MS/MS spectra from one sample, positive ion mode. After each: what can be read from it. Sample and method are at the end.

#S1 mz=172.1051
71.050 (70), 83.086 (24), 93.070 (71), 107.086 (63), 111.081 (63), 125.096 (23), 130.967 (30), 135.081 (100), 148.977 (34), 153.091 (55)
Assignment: Ion C9H15O3+, likely [M+H]+ of C9H14O3; structure open. The selected precursor is its M+1 isotope peak. Confidence 0.85. Retention time: 129 s.

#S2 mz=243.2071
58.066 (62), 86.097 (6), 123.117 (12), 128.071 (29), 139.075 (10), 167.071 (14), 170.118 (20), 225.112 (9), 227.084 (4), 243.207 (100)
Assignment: Tentative composition C13H27N2O2+. This ion alone may not settle the call. Confidence 0.78. Retention time: 132 s.
Peak formulas, by exact mass: 58.066 C3H8N+; 86.097 C5H12N+; 123.117 C9H15+; 128.071 C6H10NO2+; 170.118 C9H16NO2+ (C4H11N lost); 243.207 C13H27N2O2+ precursor

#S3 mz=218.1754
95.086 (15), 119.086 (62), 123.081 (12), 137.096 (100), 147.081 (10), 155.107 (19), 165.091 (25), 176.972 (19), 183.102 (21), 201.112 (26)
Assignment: Ion C11H24NO3+, likely [M+NH4]+ of C11H20O3; structure open. Confidence 0.87. Retention time: 135 s.
Peak formulas, by exact mass: 95.086 C7H11+; 119.086 C9H11+ (C2H13NO3 lost); 123.081 C8H11O+ (C3H13NO2 lost); 137.096 C9H13O+ (C2H11NO2 lost); 155.107 C9H15O2+ (C2H9NO lost)

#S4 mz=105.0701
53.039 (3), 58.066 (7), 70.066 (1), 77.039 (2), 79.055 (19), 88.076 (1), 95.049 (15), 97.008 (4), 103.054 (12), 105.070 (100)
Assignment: Ion formula C8H9+; adduct and structure open. This scan alone may not settle the call. Retention time: 138 s.

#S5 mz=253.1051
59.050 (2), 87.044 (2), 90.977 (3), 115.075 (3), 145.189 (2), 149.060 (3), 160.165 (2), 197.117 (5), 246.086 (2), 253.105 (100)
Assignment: Ion formula C11H18NaO5+; adduct and structure open. This ion alone may not settle the call. Retention time: 142 s.

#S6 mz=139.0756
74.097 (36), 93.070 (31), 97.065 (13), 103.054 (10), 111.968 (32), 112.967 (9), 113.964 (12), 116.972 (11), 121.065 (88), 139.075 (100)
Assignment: Ion C8H11O2+, likely [M+H]+ of C8H10O2; structure open. Confidence 0.83. Retention time: 146 s.
Peak formulas, by exact mass: 93.070 C7H9+ (CH2O2 lost); 97.065 C6H9O+ (C2H2O lost); 103.054 C8H7+ (2 H2O lost); 121.065 C8H9O+ (H2O lost); 139.075 C8H11O2+ precursor

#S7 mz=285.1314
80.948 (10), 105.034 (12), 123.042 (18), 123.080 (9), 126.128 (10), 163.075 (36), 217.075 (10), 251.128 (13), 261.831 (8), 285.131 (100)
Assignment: Small ions: 126.128 C8H16N+, 123.080 C8H11O+. Retention time: 153 s.

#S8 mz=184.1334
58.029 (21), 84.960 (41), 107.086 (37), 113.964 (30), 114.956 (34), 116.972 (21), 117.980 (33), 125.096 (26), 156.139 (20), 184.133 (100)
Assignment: Tentative composition C10H18NO2+. Confidence 0.82. Retention time: 153 s.
Peak formulas, by exact mass: 58.029 C2H4NO+; 107.086 C8H11+ (C2H7NO2 lost); 125.096 C8H13O+ (C2H5NO lost); 156.139 C9H18NO+ (CO lost); 184.133 C10H18NO2+ precursor

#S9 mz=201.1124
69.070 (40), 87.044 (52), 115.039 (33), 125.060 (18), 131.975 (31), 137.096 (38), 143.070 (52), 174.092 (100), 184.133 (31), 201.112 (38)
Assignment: Ion formula C10H17O4+; adduct and structure open. Confidence 0.97. Retention time: 158 s.
Peak formulas, by exact mass: 69.070 C5H9+; 87.044 C4H7O2+; 115.039 C5H7O3+ (C5H10O lost); 125.060 C7H9O2+ (C3H8O2 lost); 137.096 C9H13O+ (CH2O2 + H2O lost); 143.070 C7H11O3+ (C3H6O lost); 201.112 C10H17O4+ precursor

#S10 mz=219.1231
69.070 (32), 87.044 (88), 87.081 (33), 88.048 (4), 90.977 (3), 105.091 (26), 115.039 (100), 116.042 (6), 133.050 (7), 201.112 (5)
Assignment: Tentatively neopentyl glycol glutarate, CC(C)(CO)COC(=O)CCCC(=O)O (C10H18O5, [M+H]+). Likely class: Hydroxy acids and derivatives. Confidence 0.64. Retention time: 160 s.
Candidates for C10H18O5 [M+H]+, with the chance of each: neopentyl glycol glutarate, CC(C)(CO)COC(=O)CCCC(=O)O: 64%; 5-(5-hydroxypentoxy)-5-oxopentanoic acid, O=C(O)CCCC(=O)OCCCCCO: 4%; other: 32%
Peak formulas, by exact mass: 69.070 C5H9+; 87.044 C4H7O2+; 87.081 C5H11O+; 105.091 C5H13O2+; 115.039 C5H7O3+; 133.050 C5H9O4+ (C5H10O lost); 201.112 C10H17O4+ (H2O lost)

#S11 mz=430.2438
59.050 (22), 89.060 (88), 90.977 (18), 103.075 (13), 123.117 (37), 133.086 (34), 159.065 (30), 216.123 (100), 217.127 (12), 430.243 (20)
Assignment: Tentatively COC(=O)CCC(=O)OCCN1C(C)(C)CC(OC(=O)CCC(=O)OC)CC1(C)C (C21H35NO8, [M+H]+). Confidence 0.65. Retention time: 164 s.
Candidates for C21H35NO8 [M+H]+, with the chance of each: COC(=O)CCC(=O)OCCN1C(C)(C)CC(OC(=O)CCC(=O)OC)CC1(C)C: 65%; other: 35%
Peak formulas, by exact mass: 59.050 C3H7O+; 89.060 C4H9O2+; 103.075 C5H11O2+; 123.117 C9H15+; 133.086 C6H13O3+; 159.065 C7H11O4+; 216.123 C10H18NO4+; 430.243 C21H36NO8+ precursor

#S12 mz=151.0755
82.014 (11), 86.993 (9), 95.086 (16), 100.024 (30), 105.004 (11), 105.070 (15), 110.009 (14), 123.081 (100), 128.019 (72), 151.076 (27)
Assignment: Ion formula C9H11O2+; adduct and structure open. Retention time: 173 s.

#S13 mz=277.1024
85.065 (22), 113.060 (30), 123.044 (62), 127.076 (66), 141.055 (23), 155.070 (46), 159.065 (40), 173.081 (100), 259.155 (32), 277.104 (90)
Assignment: Small ions: 173.081 C8H13O4+, 159.065 C7H11O4+, 141.055 C7H9O3+, 123.044 C7H7O2+, 113.060 C6H9O2+, 85.065 C5H9O+. Retention time: 176 s.

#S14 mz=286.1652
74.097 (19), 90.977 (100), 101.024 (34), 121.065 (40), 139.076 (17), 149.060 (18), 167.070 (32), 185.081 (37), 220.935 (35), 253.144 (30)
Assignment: Tentative composition C14H24NO5+. Confidence 0.61. Retention time: 178 s.
Peak formulas, by exact mass: 74.097 C4H12N+; 101.024 C4H5O3+; 121.065 C8H9O+; 139.076 C8H11O2+; 149.060 C9H9O2+; 167.070 C9H11O3+; 185.081 C9H13O4+

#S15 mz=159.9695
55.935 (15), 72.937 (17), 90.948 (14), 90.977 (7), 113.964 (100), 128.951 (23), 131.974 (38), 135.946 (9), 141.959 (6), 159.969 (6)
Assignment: Reads as inorganic or metal-containing ion. Confidence 0.80. Retention time: 180 s.

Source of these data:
Organism: Mus musculus
MS platform: Q Exactive
Sample: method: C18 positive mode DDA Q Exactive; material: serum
Dataset: Maternal Infant Mouse Antibiotics
MassIVE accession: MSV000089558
